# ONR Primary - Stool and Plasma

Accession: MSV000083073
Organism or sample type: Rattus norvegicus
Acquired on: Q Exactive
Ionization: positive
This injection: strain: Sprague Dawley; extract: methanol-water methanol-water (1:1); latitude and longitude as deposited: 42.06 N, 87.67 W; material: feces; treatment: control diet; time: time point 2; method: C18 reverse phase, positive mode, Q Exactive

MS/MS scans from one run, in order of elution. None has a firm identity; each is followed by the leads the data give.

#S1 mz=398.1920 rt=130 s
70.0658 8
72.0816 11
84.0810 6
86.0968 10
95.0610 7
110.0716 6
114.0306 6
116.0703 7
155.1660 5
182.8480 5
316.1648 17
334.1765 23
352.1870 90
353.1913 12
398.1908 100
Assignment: Best ion formula, uncertain: C18H28N3O7+. Confidence 0.64.
Peak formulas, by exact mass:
70.0658: C4H8N+
72.0816: C4H10N+
84.0810: C5H10N+
86.0968: C5H12N+
95.0610: C5H7N2+
110.0716: C5H8N3+
114.0306: C3H4N3O2+
116.0703: C5H10NO2+
316.1648: C17H22N3O3+ loss of CH6O4
334.1765: C17H24N3O4+ loss of CH2O2 + H2O
352.1870: C17H26N3O5+ loss of CH2O2
398.1908: C18H28N3O7+ (precursor)

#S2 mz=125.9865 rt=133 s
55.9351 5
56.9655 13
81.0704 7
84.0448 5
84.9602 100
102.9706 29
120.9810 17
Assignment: Reads as calcium adduct ion (CaC3H4NO2+). Confidence 0.65.

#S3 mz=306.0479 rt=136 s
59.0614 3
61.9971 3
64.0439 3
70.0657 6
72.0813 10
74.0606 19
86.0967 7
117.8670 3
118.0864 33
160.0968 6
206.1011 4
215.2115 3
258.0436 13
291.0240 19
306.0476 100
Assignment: By mass alone: 118.0864 C5H12NO2+, 86.0967 C5H12N+, 74.0606 C3H8NO+, 72.0813 C4H10N+, 70.0657 C4H8N+. Possible markers: 86.0967 (leucine or isoleucine immonium), 70.0657 (proline immonium). Formula: undetermined. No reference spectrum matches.

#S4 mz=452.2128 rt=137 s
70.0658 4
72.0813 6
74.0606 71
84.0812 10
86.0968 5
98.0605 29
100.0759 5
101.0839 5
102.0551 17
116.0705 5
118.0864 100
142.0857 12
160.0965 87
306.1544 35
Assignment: Precursor loses C6H10O4 to 306.1544. Ranked ion formulas (unconfirmed): C19H34NO11+ 0.85. Assuming C19H34NO11+: peaks explained: 306.1544 C13H24NO7+, 160.0965 C7H14NO3+. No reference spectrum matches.

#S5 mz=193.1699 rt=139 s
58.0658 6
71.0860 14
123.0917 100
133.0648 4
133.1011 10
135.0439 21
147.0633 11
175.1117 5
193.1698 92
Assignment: Best ion formula, uncertain: C12H21N2+. Confidence 0.88.
Peak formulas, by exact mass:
58.0658: C3H8N+
71.0860: C5H11+
123.0917: C7H11N2+ loss of C5H10
133.1011: C10H13+ loss of C2H8N2
193.1698: C12H21N2+ (precursor)

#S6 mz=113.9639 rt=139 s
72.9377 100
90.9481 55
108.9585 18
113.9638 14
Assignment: Reads as iron adduct ion (FeC2H4NO+). Confidence 0.97.

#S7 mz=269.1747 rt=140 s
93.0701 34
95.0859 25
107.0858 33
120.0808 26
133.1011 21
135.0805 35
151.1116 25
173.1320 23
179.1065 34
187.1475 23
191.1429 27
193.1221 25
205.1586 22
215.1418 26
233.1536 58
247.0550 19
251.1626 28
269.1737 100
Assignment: Precursor loses 2 H2O to 233.1536, CH2O2 + H2O to 205.1586. By mass alone: 151.1116 C10H15O+, 135.0805 C9H11O+, 133.1011 C10H13+, 120.0808 C8H10N+, 107.0858 C8H11+, 95.0859 C7H11+, 93.0701 C7H9+. Possible markers: 120.0808 (phenylalanine immonium). Formula: undetermined. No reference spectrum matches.

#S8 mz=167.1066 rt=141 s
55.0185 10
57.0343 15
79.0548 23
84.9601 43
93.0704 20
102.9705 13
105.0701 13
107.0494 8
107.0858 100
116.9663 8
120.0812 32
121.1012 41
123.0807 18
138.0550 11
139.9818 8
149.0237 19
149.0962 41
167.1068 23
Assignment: Precursor loses H2O to 149.0962, CH2O2 to 121.1012, C2H4O2 to 107.0858. By mass alone: 149.0962 C10H13O+, 123.0807 C8H11O+, 121.1012 C9H13+, 120.0812 C8H10N+, 107.0858 C8H11+, 107.0494 C7H7O+, 105.0701 C8H9+, 93.0704 C7H9+, 79.0548 C6H7+. Possible markers: 120.0812 (phenylalanine immonium). Formula: undetermined. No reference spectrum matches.

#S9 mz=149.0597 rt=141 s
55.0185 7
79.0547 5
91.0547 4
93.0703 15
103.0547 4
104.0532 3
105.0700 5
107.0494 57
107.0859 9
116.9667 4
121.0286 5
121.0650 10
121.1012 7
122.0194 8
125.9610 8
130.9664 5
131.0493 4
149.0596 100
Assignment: Likely formula C9H8O2 ([M+H]+, ion C9H9O2+). Confidence 0.80.
Peak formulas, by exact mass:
55.0185: C3H3O+ loss of C6H6O
79.0547: C6H7+ loss of C3H2O2
91.0547: C7H7+ loss of C2H2O2
93.0703: C7H9+ loss of C2O2
103.0547: C8H7+ loss of CH2O2
105.0700: C8H9+ loss of CO2
107.0494: C7H7O+ loss of C2H2O
121.0286: C7H5O2+ loss of C2H4
121.0650: C8H9O+ loss of CO
131.0493: C9H7O+ loss of H2O
149.0596: C9H9O2+ (precursor)
Candidates, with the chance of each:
1H-indene-2,5-diol, OC1=Cc2cc(O)ccc2C1 as [M+H]+, p=15%
3-(2-hydroxyphenyl)propanoate, O=C(O)CCc1ccccc1O as [M+H-H2O]+, p=4%
other, p=81%

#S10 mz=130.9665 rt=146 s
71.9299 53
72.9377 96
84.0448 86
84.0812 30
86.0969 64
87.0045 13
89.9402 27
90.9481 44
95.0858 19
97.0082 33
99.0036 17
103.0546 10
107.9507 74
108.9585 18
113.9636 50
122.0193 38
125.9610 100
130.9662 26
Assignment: Reads as iron adduct ion (FeC2H5NO2+). Confidence 0.97.

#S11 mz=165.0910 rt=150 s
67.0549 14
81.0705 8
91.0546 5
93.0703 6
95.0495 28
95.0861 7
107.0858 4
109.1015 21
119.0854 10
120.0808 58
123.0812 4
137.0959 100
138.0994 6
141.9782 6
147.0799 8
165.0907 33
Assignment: Precursor loses CO to 137.0959, CH2O2 to 119.0854. By mass alone: 137.0959 C9H13O+, 120.0808 C8H10N+, 119.0854 C9H11+, 109.1015 C8H13+, 95.0861 C7H11+, 95.0495 C6H7O+, 93.0703 C7H9+, 81.0705 C6H9+, 67.0549 C5H7+. Possible markers: 120.0808 (phenylalanine immonium). Formula: undetermined. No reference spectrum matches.

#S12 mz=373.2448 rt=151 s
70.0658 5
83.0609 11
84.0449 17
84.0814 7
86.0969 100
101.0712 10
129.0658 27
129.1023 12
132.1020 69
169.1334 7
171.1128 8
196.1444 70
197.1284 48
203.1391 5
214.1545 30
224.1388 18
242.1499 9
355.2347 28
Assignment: Tentatively Gln-Leu-Ile, CCC(C)C(NC(=O)C(CC(C)C)NC(=O)C(N)CCC(N)=O)C(=O)O or a related isomer (C17H32N4O5, [M+H]+). Confidence 0.52.
Peak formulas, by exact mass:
70.0658: C4H8N+
83.0609: C4H7N2+
84.0449: C4H6NO+
84.0814: C5H10N+
86.0969: C5H12N+
101.0712: C4H9N2O+
129.0658: C5H9N2O2+
129.1023: C6H13N2O+
132.1020: C6H14NO2+
169.1334: C9H17N2O+
171.1128: C8H15N2O2+
196.1444: C10H18N3O+
197.1284: C10H17N2O2+
203.1391: C9H19N2O3+
214.1545: C10H20N3O2+
224.1388: C11H18N3O2+
242.1499: C11H20N3O3+
355.2347: C17H31N4O4+ loss of H2O
Candidates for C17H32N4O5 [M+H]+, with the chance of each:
Gln-Ile-Leu, CCC(C)C(NC(=O)C(N)CCC(N)=O)C(=O)NC(CC(C)C)C(=O)O, p=8%
Gln-Leu-Ile, CCC(C)C(NC(=O)C(CC(C)C)NC(=O)C(N)CCC(N)=O)C(=O)O, p=5%
Gln-Leu-Leu, CC(C)CC(NC(=O)C(CC(C)C)NC(=O)C(N)CCC(N)=O)C(=O)O, p=5%
other, p=82%

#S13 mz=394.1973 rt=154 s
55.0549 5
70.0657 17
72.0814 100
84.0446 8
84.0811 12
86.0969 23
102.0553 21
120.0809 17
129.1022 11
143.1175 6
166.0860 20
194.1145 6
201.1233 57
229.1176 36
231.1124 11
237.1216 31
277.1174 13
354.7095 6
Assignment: Likely Glu-Val-Phe, CC(C)C(NC(=O)C(N)CCC(=O)O)C(=O)NC(Cc1ccccc1)C(=O)O or a close isomer (C19H27N3O6, [M+H]+). Confidence 0.81.
Peak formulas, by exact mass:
55.0549: C4H7+
70.0657: C4H8N+
72.0814: C4H10N+
84.0446: C4H6NO+
84.0811: C5H10N+
86.0969: C5H12N+
102.0553: C4H8NO2+
120.0809: C8H10N+
129.1022: C6H13N2O+
143.1175: C7H15N2O+
166.0860: C9H12NO2+
194.1145: C6H16N3O4+
201.1233: C9H17N2O3+
229.1176: C10H17N2O4+
231.1124: C13H15N2O2+
277.1174: C14H17N2O4+
Candidates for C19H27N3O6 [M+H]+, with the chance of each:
Val-Glu-Phe, CC(C)C(N)C(=O)NC(CCC(=O)O)C(=O)NC(Cc1ccccc1)C(=O)O, p=18%
Glu-Val-Phe, CC(C)C(NC(=O)C(N)CCC(=O)O)C(=O)NC(Cc1ccccc1)C(=O)O, p=5%
other, p=77%

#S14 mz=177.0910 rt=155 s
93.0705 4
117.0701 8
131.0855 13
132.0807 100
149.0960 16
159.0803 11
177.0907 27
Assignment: Ion formula C11H13O2+; adduct and structure open. Some main peaks are unassigned, so the spectrum may be mixed.

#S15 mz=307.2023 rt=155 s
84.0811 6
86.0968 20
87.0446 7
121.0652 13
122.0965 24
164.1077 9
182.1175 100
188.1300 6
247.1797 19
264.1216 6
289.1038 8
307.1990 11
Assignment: Best ion formula, uncertain: C17H27N2O3+. Confidence 0.51.
Peak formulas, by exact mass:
84.0811: C5H10N+
86.0968: C5H12N+
87.0446: C4H7O2+
121.0652: C8H9O+
122.0965: C8H12N+
164.1077: C10H14NO+
182.1175: C10H16NO2+
247.1797: C15H23N2O+ loss of C2H4O2
307.1990: C17H27N2O3+ (precursor)
